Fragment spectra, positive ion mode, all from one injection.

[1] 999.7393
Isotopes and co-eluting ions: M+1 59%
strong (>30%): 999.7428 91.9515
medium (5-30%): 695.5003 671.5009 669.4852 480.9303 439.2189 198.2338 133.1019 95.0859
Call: Ion formula C65H100NaO6+; adduct and structure open. This ion alone may not settle the call. Retention time: 19.3 min. CE 27.5.

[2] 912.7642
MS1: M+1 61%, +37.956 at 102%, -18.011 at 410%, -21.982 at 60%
strong (>30%): 601.5230 [C39H69O4+]
medium (5-30%): 520.8834 387.4022 [C28H51+] 387.2043 225.9017 199.7903 186.9630 155.1215 137.1324 [C10H17+] 135.1171 [C10H15+] 121.1016 [C9H13+] 113.8690 109.1019 [C8H13+] 95.0857 [C7H11+] 93.0700 [C7H9+] 91.9521 88.0679 83.0857 [C6H11+] 81.0703 [C6H9+] 69.0702 [C5H9+] 67.0546 [C5H7+]
Call: Best ion formula, uncertain: C57H102NO7+. Retention time: 19.3 min. CE 27.5.

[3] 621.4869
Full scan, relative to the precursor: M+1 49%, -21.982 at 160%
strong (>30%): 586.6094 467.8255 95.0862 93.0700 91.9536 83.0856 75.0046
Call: Best ion formula, uncertain: C41H65O4+. This scan alone may not settle the call. Some main peaks are unassigned, so the spectrum may be mixed. Retention time: 19.3 min. CE 27.5.

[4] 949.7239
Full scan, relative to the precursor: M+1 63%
strong (>30%): 949.7291 [C61H98NaO6+ (precursor)]
medium (5-30%): 669.4877 647.5067 645.4873 621.4875 599.5091 [C39H67O4+] 337.2754 [C21H37O3+] 95.0859 [C7H11+] 81.0701 [C6H9+] 67.0547 [C5H7+]
weak (<5%): 643.4729 623.5060 351.2299 [C22H32NaO2+] 327.2320 147.1180 [C11H15+] 135.1178 [C10H15+] 133.1022 [C10H13+] 131.0864 [C10H11+] 121.1019 [C9H13+] 119.0865 [C9H11+] 109.1019 [C8H13+] 107.0861 [C8H11+] 105.0704 [C8H9+] 93.0702 [C7H9+] 91.9508 91.0544 [C7H7+] 83.0861 [C6H11+] 79.0547 [C6H7+]
Call: Best ion formula, uncertain: C61H98NaO6+. Retention time: 19.4 min. CE 27.5.

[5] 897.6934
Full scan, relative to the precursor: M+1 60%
strong (>30%): 897.6970 [C57H94NaO6+ (precursor)]
medium (5-30%): 669.4878 [C43H66NaO4+] 645.4871 643.4711 617.4502 569.4559 547.4741 351.2305 [C22H32NaO2+] 135.1173 [C10H15+] 109.1015 [C8H13+] 95.0859 [C7H11+] 91.9517 81.0703 [C6H9+]
weak (<5%): 647.5015 641.4571 [C41H62NaO4+] 626.0647 621.4955 595.4709 593.4561 571.4714 337.2739 123.1172 [C9H15+] 121.1019 [C9H13+] 119.0860 [C9H11+] 105.0704 [C8H9+] 93.0704 [C7H9+] 83.0858 [C6H11+] 67.0547 [C5H7+]
Call: Ion formula C57H94NaO6+; adduct and structure open. Class: Glycerolipids. Retention time: 19.2 min. CE 27.5.

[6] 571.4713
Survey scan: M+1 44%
strong (>30%): 121.1016 [C9H13+] 109.1016 [C8H13+] 95.0859 [C7H11+] 91.9512 81.0703 [C6H9+] 67.0545 [C5H7+]
medium (5-30%): 571.4754 [C35H64NaO4+ (precursor)] 434.5313 214.1632 183.8544 135.1171 [C10H15+] 128.0905 97.1018 [C7H13+] 93.0705 [C7H9+] 83.0860 [C6H11+] 79.0545 [C6H7+] 57.0705 [C4H9+]
Call: Best ion formula, uncertain: C35H64NaO4+. This ion alone may not settle the call. Retention time: 19.3 min. CE 27.5.

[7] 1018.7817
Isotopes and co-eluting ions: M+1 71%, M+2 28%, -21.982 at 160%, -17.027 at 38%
strong (>30%): 310.3119 [C20H40NO+] 282.2800 [C18H36NO+] 119.0859 [C9H11+] 105.0706 [C8H9+] 93.0702 [C7H9+] 91.9540 91.0546 [C7H7+] 81.0702 [C6H9+] 79.0547 [C6H7+]
medium (5-30%): 406.4400 [C28H56N+] 385.2737 [C25H37O3+] 171.1176 [C13H15+] 157.1022 [C12H13+] 147.1175 [C11H15+] 145.1015 [C11H13+] 143.0870 [C11H11+] 133.1019 [C10H13+] 131.0867 [C10H11+] 129.0704 [C10H9+] 107.0858 [C8H11+] 95.0856 [C7H11+] 91.9478 71.0270
Call: Ion formula C67H104NO6+; adduct and structure open. This scan alone may not settle the call. Retention time: 19.2 min. CE 27.5.

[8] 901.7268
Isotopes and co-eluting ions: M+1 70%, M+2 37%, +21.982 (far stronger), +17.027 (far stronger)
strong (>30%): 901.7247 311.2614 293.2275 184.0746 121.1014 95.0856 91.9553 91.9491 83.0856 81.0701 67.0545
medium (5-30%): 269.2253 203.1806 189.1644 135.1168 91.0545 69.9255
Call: By mass alone: 135.1168 C10H15+, 121.1014 C9H13+, 95.0856 C7H11+, 91.0545 C7H7+, 83.0856 C6H11+, 81.0701 C6H9+, 67.0545 C5H7+. Formula: undetermined. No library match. Retention time: 19.3 min. CE 27.5.

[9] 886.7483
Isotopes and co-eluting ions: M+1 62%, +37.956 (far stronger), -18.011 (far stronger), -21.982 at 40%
strong (>30%): 808.2990 575.5048 [C37H67O4+] 109.1016 [C8H13+] 91.9522
medium (5-30%): 469.0126 95.0857 [C7H11+] 93.9681 81.0703 [C6H9+] 71.0578 67.0547 [C5H7+]
Call: Best ion formula, uncertain: C55H100NO7+. Retention time: 19.3 min. CE 27.5.

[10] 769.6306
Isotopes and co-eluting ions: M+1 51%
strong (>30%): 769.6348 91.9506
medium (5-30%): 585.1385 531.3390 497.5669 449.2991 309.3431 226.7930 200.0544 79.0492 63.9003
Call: Ion formula C47H86NaO6+; adduct and structure open. This ion alone may not settle the call. Some main peaks are unassigned, so the spectrum may be mixed. Retention time: 19.3 min. CE 27.5.

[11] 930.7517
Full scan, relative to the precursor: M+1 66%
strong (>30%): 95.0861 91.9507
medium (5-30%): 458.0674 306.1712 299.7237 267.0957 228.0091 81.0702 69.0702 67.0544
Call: Best ion formula, uncertain: C60H100NO6+. This scan alone may not settle the call. Some main peaks are unassigned, so the spectrum may be mixed. Retention time: 19.2 min. CE 27.5.

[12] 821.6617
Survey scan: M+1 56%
strong (>30%): 821.6673 [C51H90NaO6+ (precursor)] 91.9498
medium (5-30%): 621.4841 [C39H66NaO4+] 543.4349 541.4221 [C33H58NaO4+] 519.4409 127.1187 109.1021 [C8H13+] 106.8600 95.0856 [C7H11+] 81.0699 [C6H9+] 67.0547 [C5H7+]
Call: Best ion formula, uncertain: C51H90NaO6+. This scan alone may not settle the call. Retention time: 19.3 min. CE 27.5.

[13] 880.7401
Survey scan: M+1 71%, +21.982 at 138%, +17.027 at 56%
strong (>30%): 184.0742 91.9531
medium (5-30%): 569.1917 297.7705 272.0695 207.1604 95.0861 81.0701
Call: By mass alone: 95.0861 C7H11+, 81.0701 C6H9+. Formula: undetermined. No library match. Retention time: 19.2 min. CE 27.5.

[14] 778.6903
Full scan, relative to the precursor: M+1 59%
strong (>30%): 561.4865 [C36H65O4+] 519.4424 [C33H59O4+] 507.4419 [C32H59O4+] 481.4281 [C30H57O4+] 384.6795 302.7806 189.1150 [C12H15NO+•] 183.1772 123.1177 [C9H15+] 121.1021 [C9H13+] 109.1020 [C8H13+] 97.1022 [C7H13+] 95.0862 [C7H11+] 91.9538 85.1018 [C6H13+] 83.0862 [C6H11+] 81.0704 [C6H9+] 71.0859 [C5H11+] 69.0705 [C5H9+] 67.0548 [C5H7+] 57.0705 [C4H9+]
Call: Ion formula C48H92NO6+; adduct and structure open. Class: Glycerolipids. Retention time: 19.2 min. CE 27.5.

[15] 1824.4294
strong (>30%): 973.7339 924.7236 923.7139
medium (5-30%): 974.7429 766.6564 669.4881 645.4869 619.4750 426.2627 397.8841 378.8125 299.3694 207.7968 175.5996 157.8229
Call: Best ion formula, uncertain: C118H192NaO12+. This ion alone may not settle the call. Some main peaks are unassigned, so the spectrum may be mixed. Retention time: 19.3 min. CE 27.5.

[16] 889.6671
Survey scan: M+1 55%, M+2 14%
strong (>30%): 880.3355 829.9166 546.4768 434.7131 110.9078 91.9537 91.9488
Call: Ion formula C55H94KO6+; adduct and structure open. This ion alone may not settle the call. Some main peaks are unassigned, so the spectrum may be mixed. Retention time: 19.3 min. CE 27.5.

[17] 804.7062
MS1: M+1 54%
strong (>30%): 533.4556 [C34H61O4+] 507.4410 [C32H59O4+] 109.1018 [C8H13+] 95.0859 [C7H11+] 91.9510 81.0704 [C6H9+]
medium (5-30%): 664.2855 522.5272 [C34H68NO2+] 428.1209 230.7753 121.1020 [C9H13+] 97.1015 [C7H13+] 83.0861 [C6H11+] 69.0701 [C5H9+] 67.0544 [C5H7+]
Call: Ion formula C50H94NO6+; adduct and structure open. Class: Glycerolipids. Retention time: 19.4 min. CE 27.5.

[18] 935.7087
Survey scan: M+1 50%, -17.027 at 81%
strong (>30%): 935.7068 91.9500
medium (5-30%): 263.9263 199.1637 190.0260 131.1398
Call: Best ion formula, uncertain: C60H96NaO6+. This ion alone may not settle the call. Some main peaks are unassigned, so the spectrum may be mixed. Retention time: 19.3 min. CE 27.5.

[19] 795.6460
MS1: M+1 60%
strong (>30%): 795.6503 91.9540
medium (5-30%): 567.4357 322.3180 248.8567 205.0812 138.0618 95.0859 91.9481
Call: Ion formula C49H88NaO6+; adduct and structure open. This scan alone may not settle the call. Retention time: 19.3 min. CE 27.5.

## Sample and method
Mass spectrometer: Thermo Q Exactive Orbitrap
Run type: pooled QC
Sample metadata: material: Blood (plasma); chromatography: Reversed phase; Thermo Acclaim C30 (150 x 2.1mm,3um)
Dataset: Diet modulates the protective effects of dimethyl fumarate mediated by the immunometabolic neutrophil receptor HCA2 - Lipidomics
